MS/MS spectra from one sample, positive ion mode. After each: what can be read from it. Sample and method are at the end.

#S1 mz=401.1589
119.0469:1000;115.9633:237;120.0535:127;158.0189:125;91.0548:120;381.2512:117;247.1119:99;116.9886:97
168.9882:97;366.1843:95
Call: Ion formula probably C22H25O7+. This scan alone may not settle the call. Much of the strong signal is not assigned to this ion. Elutes at 6.4 min.

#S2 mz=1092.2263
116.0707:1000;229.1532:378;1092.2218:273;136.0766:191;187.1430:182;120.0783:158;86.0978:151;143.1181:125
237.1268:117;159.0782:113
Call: Fragments with one fitting formula: 136.0766 C8H10NO+, 116.0707 C5H10NO2+. Possible markers: 136.0766 (tyrosine immonium). No confident formula. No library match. Elutes at 6.6 min.

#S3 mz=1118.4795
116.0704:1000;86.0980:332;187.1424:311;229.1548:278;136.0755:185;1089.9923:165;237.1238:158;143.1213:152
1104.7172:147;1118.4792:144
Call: Fragments with one fitting formula: 116.0704 C5H10NO2+. No confident formula. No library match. Elutes at 6.6 min.

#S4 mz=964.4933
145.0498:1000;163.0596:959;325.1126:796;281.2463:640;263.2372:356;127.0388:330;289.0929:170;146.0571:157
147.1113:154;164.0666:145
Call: Ion formula probably C42H78NO23+. Elutes at 6.4 min.

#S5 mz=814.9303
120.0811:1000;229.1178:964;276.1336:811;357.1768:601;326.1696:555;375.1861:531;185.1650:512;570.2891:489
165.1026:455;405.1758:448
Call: Fragments with one fitting formula: 120.0811 C8H10N+. Possible markers: 120.0811 (phenylalanine immonium). No confident formula. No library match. Elutes at 6.6 min.

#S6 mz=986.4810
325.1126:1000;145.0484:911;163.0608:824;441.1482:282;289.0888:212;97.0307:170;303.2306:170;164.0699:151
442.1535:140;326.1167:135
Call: Ion formula probably C44H76NO23+. This ion alone may not settle the call. Elutes at 6.5 min.

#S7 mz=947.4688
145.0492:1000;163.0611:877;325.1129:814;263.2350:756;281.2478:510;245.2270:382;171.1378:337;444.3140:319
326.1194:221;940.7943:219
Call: No confident formula. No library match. Elutes at 6.4 min.

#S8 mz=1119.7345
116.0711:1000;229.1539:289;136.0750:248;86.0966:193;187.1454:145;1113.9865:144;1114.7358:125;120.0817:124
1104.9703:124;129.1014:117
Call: Fragments with one fitting formula: 120.0817 C8H10N+, 116.0711 C5H10NO2+, 86.0966 C5H12N+. Possible markers: 86.0966 (leucine or isoleucine immonium). No confident formula. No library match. Elutes at 6.6 min.

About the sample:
Species: Solanum tuberosum
Instrument: maXis Impact
Flesh color: Red
Treatment: Fries
Material: potato tuber
Method: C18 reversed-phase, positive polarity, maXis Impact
Strain: All Red
Data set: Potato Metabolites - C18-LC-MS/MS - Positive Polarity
